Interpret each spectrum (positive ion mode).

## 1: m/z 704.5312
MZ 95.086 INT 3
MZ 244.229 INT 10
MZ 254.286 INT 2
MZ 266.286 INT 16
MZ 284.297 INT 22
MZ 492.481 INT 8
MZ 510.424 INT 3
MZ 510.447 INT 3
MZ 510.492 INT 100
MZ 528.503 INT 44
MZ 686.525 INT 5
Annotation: Best ion formula, uncertain: C38H74NO10+. This scan alone may not settle the call. It comes off at 9.6 min.

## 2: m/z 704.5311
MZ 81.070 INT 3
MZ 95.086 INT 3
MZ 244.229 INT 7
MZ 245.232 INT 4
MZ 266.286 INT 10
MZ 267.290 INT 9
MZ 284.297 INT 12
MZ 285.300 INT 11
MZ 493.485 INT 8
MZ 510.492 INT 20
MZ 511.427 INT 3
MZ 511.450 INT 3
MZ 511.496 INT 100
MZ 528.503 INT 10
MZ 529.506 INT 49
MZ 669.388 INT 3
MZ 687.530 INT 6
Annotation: Tentatively Alpha-Galactouronosylceramide II, CCCCCCCCCCCCCCCC(O)C(COC1OC(C(=O)O)C(O)C(O)C1O)NC(=O)C(O)CCCCCCCCCCCC or a related isomer (C38H73NO10, [M+H]+). (p = 0.52). It comes off at 9.6 min.
Possible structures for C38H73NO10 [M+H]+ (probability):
  Alpha-Galactouronosylceramide II, CCCCCCCCCCCCCCCC(O)C(COC1OC(C(=O)O)C(O)C(O)C1O)NC(=O)C(O)CCCCCCCCCCCC (0.49)
  other (0.51)

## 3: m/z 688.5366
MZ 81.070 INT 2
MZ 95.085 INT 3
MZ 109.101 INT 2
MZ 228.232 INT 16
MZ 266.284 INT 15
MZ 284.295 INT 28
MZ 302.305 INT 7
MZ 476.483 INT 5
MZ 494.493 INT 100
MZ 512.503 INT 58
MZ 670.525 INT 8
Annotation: [M+H]+ of C38H73NO9; probably alpha-glucuronyl ceramide, CCCCCCCCCCCCCCCC(O)C(COC1OC(C(=O)O)C(O)C(O)C1O)NC(=O)CCCCCCCCCCCCC or a near isomer. Likely class: Sphingolipids. (p = 0.75). It comes off at 9.6 min.
Possible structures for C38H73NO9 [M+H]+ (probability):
  alpha-glucuronyl ceramide, CCCCCCCCCCCCCCCC(O)C(COC1OC(C(=O)O)C(O)C(O)C1O)NC(=O)CCCCCCCCCCCCC (0.75)
  other (0.25)
Peak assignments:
  m/z 228.232 C14H30NO+
  m/z 266.284 C18H36N+
  m/z 284.295 C18H38NO+
  m/z 302.305 C18H40NO2+
  m/z 476.483 C32H62NO+
  m/z 494.493 C32H64NO2+
  m/z 512.503 C32H66NO3+
  m/z 670.525 C38H72NO8+ (loss of H2O)

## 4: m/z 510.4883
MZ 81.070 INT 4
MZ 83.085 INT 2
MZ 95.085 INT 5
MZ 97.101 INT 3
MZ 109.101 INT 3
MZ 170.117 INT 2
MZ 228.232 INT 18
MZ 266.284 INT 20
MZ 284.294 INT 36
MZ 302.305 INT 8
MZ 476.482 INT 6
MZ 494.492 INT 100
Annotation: Ion formula C32H64NO3+; adduct and structure open. It comes off at 9.7 min.

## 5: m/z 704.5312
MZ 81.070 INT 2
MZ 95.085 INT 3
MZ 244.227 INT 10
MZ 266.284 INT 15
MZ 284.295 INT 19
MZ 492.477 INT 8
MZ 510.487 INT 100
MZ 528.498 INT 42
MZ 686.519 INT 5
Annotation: Tentatively Alpha-Galactouronosylceramide II, CCCCCCCCCCCCCCCC(O)C(COC1OC(C(=O)O)C(O)C(O)C1O)NC(=O)C(O)CCCCCCCCCCCC or a related isomer (C38H73NO10, [M+H]+). (p = 0.70). It comes off at 9.7 min.
Possible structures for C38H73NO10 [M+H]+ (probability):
  Alpha-Galactouronosylceramide II, CCCCCCCCCCCCCCCC(O)C(COC1OC(C(=O)O)C(O)C(O)C1O)NC(=O)C(O)CCCCCCCCCCCC (0.70)
  other (0.30)
Peak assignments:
  m/z 244.227 C14H30NO2+
  m/z 266.284 C18H36N+
  m/z 284.295 C18H38NO+
  m/z 492.477 C32H62NO2+
  m/z 510.487 C32H64NO3+
  m/z 528.498 C32H66NO4+
  m/z 686.519 C38H72NO9+ (loss of H2O)

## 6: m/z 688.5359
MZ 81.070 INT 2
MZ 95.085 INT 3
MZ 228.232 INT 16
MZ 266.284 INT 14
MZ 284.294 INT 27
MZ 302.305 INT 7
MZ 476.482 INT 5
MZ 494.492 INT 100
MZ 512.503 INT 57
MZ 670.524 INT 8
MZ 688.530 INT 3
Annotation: [M+H]+ of C38H73NO9; probably alpha-glucuronyl ceramide, CCCCCCCCCCCCCCCC(O)C(COC1OC(C(=O)O)C(O)C(O)C1O)NC(=O)CCCCCCCCCCCCC or a near isomer. Likely class: Sphingolipids. (p = 0.75). It comes off at 9.7 min.
Possible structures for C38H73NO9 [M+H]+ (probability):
  alpha-glucuronyl ceramide, CCCCCCCCCCCCCCCC(O)C(COC1OC(C(=O)O)C(O)C(O)C1O)NC(=O)CCCCCCCCCCCCC (0.75)
  other (0.25)
Peak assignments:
  m/z 228.232 C14H30NO+
  m/z 266.284 C18H36N+
  m/z 284.294 C18H38NO+
  m/z 302.305 C18H40NO2+
  m/z 476.482 C32H62NO+
  m/z 494.492 C32H64NO2+
  m/z 512.503 C32H66NO3+
  m/z 670.524 C38H72NO8+ (loss of H2O)
  m/z 688.530 C38H74NO9+ precursor

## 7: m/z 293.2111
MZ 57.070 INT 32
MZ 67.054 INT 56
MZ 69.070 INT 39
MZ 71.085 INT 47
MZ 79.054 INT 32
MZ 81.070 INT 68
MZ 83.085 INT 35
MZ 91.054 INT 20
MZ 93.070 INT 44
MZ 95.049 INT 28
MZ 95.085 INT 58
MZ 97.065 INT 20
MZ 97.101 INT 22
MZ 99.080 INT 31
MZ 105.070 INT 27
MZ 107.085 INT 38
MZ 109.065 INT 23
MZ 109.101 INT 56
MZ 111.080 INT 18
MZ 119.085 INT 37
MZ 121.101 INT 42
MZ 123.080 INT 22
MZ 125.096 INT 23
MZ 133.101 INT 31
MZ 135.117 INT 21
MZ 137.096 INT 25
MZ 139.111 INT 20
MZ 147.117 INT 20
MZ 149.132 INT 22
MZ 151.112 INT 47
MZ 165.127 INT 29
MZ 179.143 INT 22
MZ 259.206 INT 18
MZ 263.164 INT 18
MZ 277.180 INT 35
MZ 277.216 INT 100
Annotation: Ion formula C18H29O3+; adduct and structure open. May be an in-source fragment. (p = 1.00). It comes off at 9.7 min.
Peak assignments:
  m/z 57.070 C4H9+
  m/z 67.054 C5H7+
  m/z 69.070 C5H9+
  m/z 71.085 C5H11+
  m/z 79.054 C6H7+
  m/z 81.070 C6H9+
  m/z 83.085 C6H11+
  m/z 91.054 C7H7+
  m/z 93.070 C7H9+
  m/z 95.049 C6H7O+
  m/z 95.085 C7H11+
  m/z 97.065 C6H9O+
  m/z 97.101 C7H13+
  m/z 99.080 C6H11O+
  m/z 105.070 C8H9+
  m/z 107.085 C8H11+
  m/z 109.065 C7H9O+
  m/z 109.101 C8H13+
  m/z 111.080 C7H11O+
  m/z 119.085 C9H11+
  m/z 121.101 C9H13+
  m/z 123.080 C8H11O+
  m/z 125.096 C8H13O+
  m/z 133.101 C10H13+
  m/z 135.117 C10H15+
  m/z 137.096 C9H13O+
  m/z 139.111 C9H15O+
  m/z 147.117 C11H15+
  m/z 149.132 C11H17+
  m/z 151.112 C10H15O+
  m/z 165.127 C11H17O+
  m/z 179.143 C12H19O+
  m/z 263.164 C16H23O3+ (loss of C2H6)
  m/z 277.180 C17H25O3+ (loss of CH4)

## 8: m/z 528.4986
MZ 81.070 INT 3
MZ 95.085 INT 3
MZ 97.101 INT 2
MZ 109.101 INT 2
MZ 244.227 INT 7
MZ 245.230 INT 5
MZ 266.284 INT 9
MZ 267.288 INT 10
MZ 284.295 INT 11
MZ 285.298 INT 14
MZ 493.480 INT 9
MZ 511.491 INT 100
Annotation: Ion formula C32H66NO4+; adduct and structure open. Much of the strong signal is not assigned to this ion. It comes off at 9.8 min.

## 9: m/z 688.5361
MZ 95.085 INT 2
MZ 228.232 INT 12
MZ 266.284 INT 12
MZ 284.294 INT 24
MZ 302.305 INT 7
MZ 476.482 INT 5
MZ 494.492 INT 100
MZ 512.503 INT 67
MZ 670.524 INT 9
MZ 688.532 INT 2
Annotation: [M+H]+ of C38H73NO9; probably alpha-glucuronyl ceramide, CCCCCCCCCCCCCCCC(O)C(COC1OC(C(=O)O)C(O)C(O)C1O)NC(=O)CCCCCCCCCCCCC or a near isomer. (p = 0.75). It comes off at 9.8 min.
Possible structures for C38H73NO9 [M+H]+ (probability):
  alpha-glucuronyl ceramide, CCCCCCCCCCCCCCCC(O)C(COC1OC(C(=O)O)C(O)C(O)C1O)NC(=O)CCCCCCCCCCCCC (0.75)
  other (0.25)
Peak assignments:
  m/z 228.232 C14H30NO+
  m/z 266.284 C18H36N+
  m/z 284.294 C18H38NO+
  m/z 302.305 C18H40NO2+
  m/z 476.482 C32H62NO+
  m/z 494.492 C32H64NO2+
  m/z 512.503 C32H66NO3+
  m/z 670.524 C38H72NO8+ (loss of H2O)
  m/z 688.532 C38H74NO9+ precursor

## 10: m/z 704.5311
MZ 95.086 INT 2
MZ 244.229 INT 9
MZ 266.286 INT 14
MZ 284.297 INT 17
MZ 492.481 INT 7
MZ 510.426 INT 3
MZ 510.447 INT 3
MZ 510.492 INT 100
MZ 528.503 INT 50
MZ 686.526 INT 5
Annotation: Best ion formula, uncertain: C38H74NO10+. This scan alone may not settle the call. It comes off at 9.8 min.

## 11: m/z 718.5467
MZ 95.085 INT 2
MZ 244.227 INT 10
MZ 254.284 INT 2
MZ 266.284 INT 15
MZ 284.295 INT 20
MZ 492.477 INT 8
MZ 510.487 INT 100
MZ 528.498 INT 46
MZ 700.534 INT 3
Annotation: Likely formula C39H75NO10 ([M+H]+, ion C39H76NO10+). (p = 0.93). It comes off at 9.8 min.
Possible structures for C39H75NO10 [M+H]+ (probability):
  CCCCCCCCCCCCCCCC(O)C(COC1OC(C(=O)OC)C(O)C(O)C1O)NC(=O)C(O)CCCCCCCCCCCC (0.16)
  other (0.84)
Peak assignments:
  m/z 244.227 C14H30NO2+
  m/z 266.284 C18H36N+
  m/z 284.295 C18H38NO+
  m/z 492.477 C32H62NO2+
  m/z 510.487 C32H64NO3+
  m/z 528.498 C32H66NO4+

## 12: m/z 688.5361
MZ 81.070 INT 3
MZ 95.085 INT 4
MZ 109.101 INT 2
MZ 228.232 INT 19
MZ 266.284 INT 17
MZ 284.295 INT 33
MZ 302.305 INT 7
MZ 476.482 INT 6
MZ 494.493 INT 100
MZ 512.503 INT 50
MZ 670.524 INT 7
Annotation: [M+H]+ of C38H73NO9; probably alpha-glucuronyl ceramide, CCCCCCCCCCCCCCCC(O)C(COC1OC(C(=O)O)C(O)C(O)C1O)NC(=O)CCCCCCCCCCCCC or a near isomer. Likely class: Sphingolipids. (p = 0.75). It comes off at 9.9 min.
Possible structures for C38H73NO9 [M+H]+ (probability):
  alpha-glucuronyl ceramide, CCCCCCCCCCCCCCCC(O)C(COC1OC(C(=O)O)C(O)C(O)C1O)NC(=O)CCCCCCCCCCCCC (0.75)
  other (0.25)
Peak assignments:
  m/z 228.232 C14H30NO+
  m/z 266.284 C18H36N+
  m/z 284.295 C18H38NO+
  m/z 302.305 C18H40NO2+
  m/z 476.482 C32H62NO+
  m/z 494.493 C32H64NO2+
  m/z 512.503 C32H66NO3+
  m/z 670.524 C38H72NO8+ (loss of H2O)

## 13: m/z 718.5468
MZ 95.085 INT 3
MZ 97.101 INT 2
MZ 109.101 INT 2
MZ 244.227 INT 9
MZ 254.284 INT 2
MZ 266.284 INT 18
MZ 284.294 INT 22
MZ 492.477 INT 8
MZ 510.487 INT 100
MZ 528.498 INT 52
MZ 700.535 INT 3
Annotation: Likely formula C39H75NO10 ([M+H]+, ion C39H76NO10+). (p = 0.93). It comes off at 10.0 min.
Possible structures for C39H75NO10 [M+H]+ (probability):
  CCCCCCCCCCCCCCCC(O)C(COC1OC(C(=O)OC)C(O)C(O)C1O)NC(=O)C(O)CCCCCCCCCCCC (0.16)
  other (0.84)
Peak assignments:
  m/z 244.227 C14H30NO2+
  m/z 266.284 C18H36N+
  m/z 284.294 C18H38NO+
  m/z 492.477 C32H62NO2+
  m/z 510.487 C32H64NO3+
  m/z 528.498 C32H66NO4+

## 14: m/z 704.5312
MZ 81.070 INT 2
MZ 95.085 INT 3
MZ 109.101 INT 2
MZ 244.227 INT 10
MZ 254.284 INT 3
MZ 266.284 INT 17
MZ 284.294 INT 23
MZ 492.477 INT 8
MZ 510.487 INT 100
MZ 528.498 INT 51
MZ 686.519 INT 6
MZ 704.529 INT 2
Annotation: Tentatively Alpha-Galactouronosylceramide II, CCCCCCCCCCCCCCCC(O)C(COC1OC(C(=O)O)C(O)C(O)C1O)NC(=O)C(O)CCCCCCCCCCCC or a related isomer (C38H73NO10, [M+H]+). Likely class: Sphingolipids. (p = 0.70). It comes off at 10.0 min.
Possible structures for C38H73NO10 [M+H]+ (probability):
  Alpha-Galactouronosylceramide II, CCCCCCCCCCCCCCCC(O)C(COC1OC(C(=O)O)C(O)C(O)C1O)NC(=O)C(O)CCCCCCCCCCCC (0.70)
  other (0.30)
Peak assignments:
  m/z 244.227 C14H30NO2+
  m/z 266.284 C18H36N+
  m/z 284.294 C18H38NO+
  m/z 492.477 C32H62NO2+
  m/z 510.487 C32H64NO3+
  m/z 528.498 C32H66NO4+
  m/z 686.519 C38H72NO9+ (loss of H2O)
  m/z 704.529 C38H74NO10+ precursor

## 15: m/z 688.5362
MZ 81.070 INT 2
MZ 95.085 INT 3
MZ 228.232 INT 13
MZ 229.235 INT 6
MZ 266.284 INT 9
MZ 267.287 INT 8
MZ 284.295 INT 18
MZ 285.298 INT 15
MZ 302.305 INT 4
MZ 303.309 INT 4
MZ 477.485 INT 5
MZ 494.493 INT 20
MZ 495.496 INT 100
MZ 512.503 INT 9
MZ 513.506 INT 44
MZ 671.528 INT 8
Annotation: Likely formula C38H73NO9 ([M+H]+, ion C38H74NO9+). It comes off at 10.0 min.

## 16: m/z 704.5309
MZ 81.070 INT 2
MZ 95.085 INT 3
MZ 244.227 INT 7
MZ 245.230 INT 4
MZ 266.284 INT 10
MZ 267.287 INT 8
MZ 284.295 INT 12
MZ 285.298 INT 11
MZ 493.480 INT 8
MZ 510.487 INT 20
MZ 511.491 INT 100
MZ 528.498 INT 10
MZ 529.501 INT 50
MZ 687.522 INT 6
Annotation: Best ion formula, uncertain: C38H74NO10+. It comes off at 10.0 min.

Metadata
Instrument: Orbitrap Fusion Lumos
Preparation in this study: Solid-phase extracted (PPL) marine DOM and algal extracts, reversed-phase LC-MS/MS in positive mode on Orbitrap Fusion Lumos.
Material: algal extract
Method: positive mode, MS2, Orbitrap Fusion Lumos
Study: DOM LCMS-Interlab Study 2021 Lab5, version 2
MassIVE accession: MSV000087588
